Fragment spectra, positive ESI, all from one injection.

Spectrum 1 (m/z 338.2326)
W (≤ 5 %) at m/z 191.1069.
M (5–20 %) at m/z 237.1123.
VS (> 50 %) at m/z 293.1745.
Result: Ion formula C19H32NO4+; adduct and structure open. A better scan would help confirm this. Confidence 0.97. Retention 5.3 min.
Peak assignments: m/z 293.1745 C17H25O4+ loss of C2H7N; m/z 237.1123 C13H17O4+ loss of C6H15N

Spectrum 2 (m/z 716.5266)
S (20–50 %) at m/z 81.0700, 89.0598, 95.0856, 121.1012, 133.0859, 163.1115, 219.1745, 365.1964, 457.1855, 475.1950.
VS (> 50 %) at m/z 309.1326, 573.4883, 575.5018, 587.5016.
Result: Ion formula probably C39H75NO8P+. A better scan would help confirm this. Confidence 0.86. Retention 5.6 min.
Peak assignments: m/z 587.5016 C38H67O4+ loss of CH8NO4P; m/z 575.5018 C37H67O4+ loss of C2H8NO4P; m/z 573.4883 C37H65O4+ loss of C2H10NO4P; m/z 219.1745 C15H23O+; m/z 163.1115 C11H15O+; m/z 121.1012 C9H13+; m/z 95.0856 C7H11+; m/z 81.0700 C6H9+

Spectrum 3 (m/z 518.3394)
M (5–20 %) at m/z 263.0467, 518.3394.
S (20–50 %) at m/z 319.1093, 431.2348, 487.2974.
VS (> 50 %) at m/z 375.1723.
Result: Losses from the precursor: CH5N to 487.2974. Ranked ion formulas (unconfirmed): C30H49NO4P+ (100% of fragment height). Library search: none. Retention 5.5 min.

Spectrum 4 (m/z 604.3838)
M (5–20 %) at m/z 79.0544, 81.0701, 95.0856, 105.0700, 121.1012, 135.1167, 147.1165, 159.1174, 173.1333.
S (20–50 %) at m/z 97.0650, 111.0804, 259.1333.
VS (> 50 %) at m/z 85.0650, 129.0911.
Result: [M+NH4]+ of C34H50O8; best candidate, uncertain: Tetronomycin, C=C1OC(=O)C(C(=O)C(C)C2C(C)CCCC2C=C(CO)C2OC(C=CCC3CCC(C(C)OC)O3)CCC2C)=C1O. Confidence 0.62. Retention 5.6 min.
Peak assignments: m/z 259.1333 C16H19O3+; m/z 173.1333 C13H17+; m/z 159.1174 C12H15+; m/z 147.1165 C11H15+; m/z 135.1167 C10H15+; m/z 129.0911 C7H13O2+; m/z 121.1012 C9H13+; m/z 111.0804 C7H11O+; m/z 105.0700 C8H9+; m/z 97.0650 C6H9O+; m/z 95.0856 C7H11+; m/z 85.0650 C5H9O+; m/z 81.0701 C6H9+; m/z 79.0544 C6H7+
Chance of each structure for C34H50O8 [M+NH4]+: Tetronomycin, C=C1OC(=O)C(C(=O)C(C)C2C(C)CCCC2C=C(CO)C2OC(C=CCC3CCC(C(C)OC)O3)CCC2C)=C1O 0.62; other 0.38

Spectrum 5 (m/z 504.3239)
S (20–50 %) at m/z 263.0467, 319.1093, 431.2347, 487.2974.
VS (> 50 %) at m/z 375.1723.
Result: [M+NH4]+ of C29H43O4P; best candidate, uncertain: CC(C)(C)c1cc2c(c(C(C)(C)C)c1)OP(=O)(O)Oc1c(cc(C(C)(C)C)cc1C(C)(C)C)C2. Confidence 0.63. Retention 5.5 min.
Peak assignments: m/z 487.2974 C29H44O4P+ loss of NH3; m/z 431.2347 C25H36O4P+ loss of C4H11N; m/z 375.1723 C21H28O4P+ loss of C8H19N; m/z 319.1093 C17H20O4P+ loss of C12H27N; m/z 263.0467 C13H12O4P+
Chance of each structure for C29H43O4P [M+NH4]+: CC(C)(C)c1cc2c(c(C(C)(C)C)c1)OP(=O)(O)Oc1c(cc(C(C)(C)C)cc1C(C)(C)C)C2 0.63; other 0.37

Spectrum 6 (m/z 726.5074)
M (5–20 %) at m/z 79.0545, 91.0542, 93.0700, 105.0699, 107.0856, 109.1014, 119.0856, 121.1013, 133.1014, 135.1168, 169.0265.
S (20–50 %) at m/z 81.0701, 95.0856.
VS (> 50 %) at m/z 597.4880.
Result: Tentatively CCC=CCC=CCC=CCCCCCCCC(=O)OC(COC(=O)CCCCCCCC=CCC=CCCCCC)COP(=O)(O)OC or a related isomer (C40H69O8P, [M+NH4]+). Confidence 0.66. Retention 5.7 min.
Peak assignments: m/z 169.0265 C4H10O5P+; m/z 135.1168 C10H15+; m/z 133.1014 C10H13+; m/z 121.1013 C9H13+; m/z 119.0856 C9H11+; m/z 109.1014 C8H13+; m/z 107.0856 C8H11+; m/z 105.0699 C8H9+; m/z 95.0856 C7H11+; m/z 93.0700 C7H9+; m/z 91.0542 C7H7+; m/z 81.0701 C6H9+; m/z 79.0545 C6H7+
Chance of each structure for C40H69O8P [M+NH4]+: CCC=CCC=CCC=CCCCCCCCC(=O)OC(COC(=O)CCCCCCCC=CCC=CCCCCC)COP(=O)(O)OC 0.66; CCC=CCC=CCC=CCCCCCCCCCC(=O)OC(COC(=O)CCCCCCCC=CCC=CCCC)COP(=O)(O)OC 0.04; other 0.30

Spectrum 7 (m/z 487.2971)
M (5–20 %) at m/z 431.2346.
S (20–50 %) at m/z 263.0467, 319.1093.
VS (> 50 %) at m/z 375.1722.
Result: [M+H]+ of C29H43O4P; best candidate, uncertain: CC(C)(C)c1cc2c(c(C(C)(C)C)c1)OP(=O)(O)Oc1c(cc(C(C)(C)C)cc1C(C)(C)C)C2. Confidence 0.54. Retention 5.5 min.
Peak assignments: m/z 431.2346 C25H36O4P+ loss of C4H8; m/z 375.1722 C21H28O4P+ loss of C8H16; m/z 319.1093 C17H20O4P+ loss of C12H24; m/z 263.0467 C13H12O4P+
Chance of each structure for C29H43O4P [M+H]+: CC(C)(C)c1cc2c(c(C(C)(C)C)c1)OP(=O)(O)Oc1c(cc(C(C)(C)C)cc1C(C)(C)C)C2 0.54; CC(C)(C)c1ccc2c(C(C)(C)C)c1Cc1c(C(C)(C)C)ccc(c1C(C)(C)C)OP(=O)(O)O2 0.04; COP1(=O)Oc2c(cc(C(C)(C)C)cc2C(C)(C)C)-c2cc(C(C)(C)C)cc(C(C)(C)C)c2O1 0.04; CC(C)(C)c1cc2c(c(C(C)(C)C)c1)Cc1c(cc(C(C)(C)C)cc1C(C)(C)C)OP(=O)(O)O2 0.04; other 0.34

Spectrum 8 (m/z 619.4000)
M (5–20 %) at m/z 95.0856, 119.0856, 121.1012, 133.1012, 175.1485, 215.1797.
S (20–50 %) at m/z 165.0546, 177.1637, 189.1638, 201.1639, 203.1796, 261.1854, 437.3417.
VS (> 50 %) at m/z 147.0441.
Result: Tentatively 3-O-cis-Coumaroylmaslinic acid, CC1(C)CCC2(C(=O)O)CCC3(C)C(=CCC4C5(C)CC(O)C(OC(=O)C=Cc6ccc(O)cc6)C(C)(C)C5CCC43C)C2C1 or a related isomer (C39H54O6, [M+H]+). Confidence 0.52. Retention 5.5 min.
Peak assignments: m/z 437.3417 C30H45O2+ loss of C9H10O4; m/z 261.1854 C17H25O2+; m/z 215.1797 C16H23+; m/z 203.1796 C15H23+; m/z 201.1639 C15H21+; m/z 189.1638 C14H21+; m/z 177.1637 C13H21+; m/z 175.1485 C13H19+; m/z 165.0546 C9H9O3+; m/z 147.0441 C9H7O2+; m/z 133.1012 C10H13+; m/z 121.1012 C9H13+; m/z 119.0856 C9H11+; m/z 95.0856 C7H11+
Chance of each structure for C39H54O6 [M+H]+: 3-O-cis-Coumaroylmaslinic acid, CC1(C)CCC2(C(=O)O)CCC3(C)C(=CCC4C5(C)CC(O)C(OC(=O)C=Cc6ccc(O)cc6)C(C)(C)C5CCC43C)C2C1 0.17; CC1CCC2(C(=O)O)CCC3(C)C(=CCC4C5(C)CC(O)C(OC(=O)C=Cc6ccc(O)cc6)C(C)(C)C5CCC43C)C2C1C 0.09; other 0.74

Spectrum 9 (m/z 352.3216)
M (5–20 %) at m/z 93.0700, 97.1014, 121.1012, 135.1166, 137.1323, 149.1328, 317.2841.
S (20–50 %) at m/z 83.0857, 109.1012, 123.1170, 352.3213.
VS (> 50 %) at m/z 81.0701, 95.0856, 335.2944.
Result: A weak lead: FA 22:3, C22H38O2, [M+NH4]+. Confidence 0.55. Retention 5.6 min.
Peak assignments: m/z 352.3213 C22H42NO2+ (precursor); m/z 335.2944 C22H39O2+ loss of NH3; m/z 317.2841 C22H37O+ loss of H2O + NH3; m/z 149.1328 C11H17+; m/z 137.1323 C10H17+; m/z 135.1166 C10H15+; m/z 123.1170 C9H15+; m/z 121.1012 C9H13+; m/z 109.1012 C8H13+; m/z 97.1014 C7H13+; m/z 95.0856 C7H11+; m/z 93.0700 C7H9+; m/z 83.0857 C6H11+; m/z 81.0701 C6H9+

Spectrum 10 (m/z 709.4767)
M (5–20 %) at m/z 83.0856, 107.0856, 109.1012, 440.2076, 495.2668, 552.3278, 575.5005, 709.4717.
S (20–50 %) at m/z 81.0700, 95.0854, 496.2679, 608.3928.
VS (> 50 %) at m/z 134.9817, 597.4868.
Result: Ion formula C38H71NaO8P+; adduct and structure open. Retention 5.5 min.

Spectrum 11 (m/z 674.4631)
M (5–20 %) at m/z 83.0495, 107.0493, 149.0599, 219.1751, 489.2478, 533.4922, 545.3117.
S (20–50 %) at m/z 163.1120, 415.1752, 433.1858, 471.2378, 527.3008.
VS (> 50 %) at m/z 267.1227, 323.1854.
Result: Likely CC(C)(C)c1cc(CCC(=O)OCC(CO)(CO)COC(=O)CCc2cc(C(C)(C)C)c(O)c(C(C)(C)C)c2)cc(C(C)(C)C)c1O (C39H60O8, [M+NH4]+). Confidence 0.77. Retention 5.6 min.
Peak assignments: m/z 545.3117 C31H45O8+ loss of C8H19N; m/z 489.2478 C27H37O8+ loss of C12H27N; m/z 433.1858 C23H29O8+; m/z 323.1854 C18H27O5+; m/z 267.1227 C14H19O5+; m/z 219.1751 C15H23O+; m/z 163.1120 C11H15O+; m/z 149.0599 C9H9O2+; m/z 107.0493 C7H7O+ hydroxybenzyl; m/z 83.0495 C5H7O+
Chance of each structure for C39H60O8 [M+NH4]+: CC(C)(C)c1cc(CCC(=O)OCC(CO)(CO)COC(=O)CCc2cc(C(C)(C)C)c(O)c(C(C)(C)C)c2)cc(C(C)(C)C)c1O 0.77; other 0.23

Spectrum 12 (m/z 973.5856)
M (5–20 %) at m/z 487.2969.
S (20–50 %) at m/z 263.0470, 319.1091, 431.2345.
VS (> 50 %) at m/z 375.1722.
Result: Ion formula probably C58H87O8P2+. Confidence 0.83. Retention 5.6 min.
Peak assignments: m/z 375.1722 C21H28O4P+; m/z 319.1091 C17H20O4P+; m/z 263.0470 C13H12O4P+
Chance of each structure for C29H43O4P [2M+H]+: CC(C)(C)c1cc2c(c(C(C)(C)C)c1)OP(=O)(O)Oc1c(cc(C(C)(C)C)cc1C(C)(C)C)C2 0.30; other 0.70

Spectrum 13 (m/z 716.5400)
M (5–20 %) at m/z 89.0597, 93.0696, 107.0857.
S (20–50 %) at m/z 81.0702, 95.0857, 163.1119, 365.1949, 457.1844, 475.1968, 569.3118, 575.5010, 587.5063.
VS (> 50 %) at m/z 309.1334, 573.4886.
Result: Small ions: 163.1119 C11H15O+, 107.0857 C8H11+, 95.0857 C7H11+, 93.0696 C7H9+, 89.0597 C4H9O2+, 81.0702 C6H9+. No formula scored well. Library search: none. Retention 5.7 min.

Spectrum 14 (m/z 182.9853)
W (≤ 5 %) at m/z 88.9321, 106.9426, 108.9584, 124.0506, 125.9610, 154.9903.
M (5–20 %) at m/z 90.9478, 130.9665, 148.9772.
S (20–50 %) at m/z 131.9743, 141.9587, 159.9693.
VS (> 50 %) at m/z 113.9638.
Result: Reads as inorganic or metal-containing ion. Confidence 0.80. Retention 5.3 min.

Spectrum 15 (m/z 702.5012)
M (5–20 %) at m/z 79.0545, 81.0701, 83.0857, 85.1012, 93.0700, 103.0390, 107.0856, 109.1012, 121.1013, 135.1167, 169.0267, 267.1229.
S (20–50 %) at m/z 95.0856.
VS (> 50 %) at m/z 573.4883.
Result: Small ions: 135.1167 C10H15+, 121.1013 C9H13+, 109.1012 C8H13+, 107.0856 C8H11+, 103.0390 C4H7O3+, 95.0856 C7H11+, 93.0700 C7H9+, 85.1012 C6H13+, 83.0857 C6H11+, 81.0701 C6H9+, 79.0545 C6H7+. No formula scored well. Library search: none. Retention 5.6 min.

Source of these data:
Species: Cucumis melo
Acquired on: q-exactive
Treatment: untreated seeds (control)
Material: root
Time: 45 days plant
Study: Bacterized plants 2 - control and 3610
MassIVE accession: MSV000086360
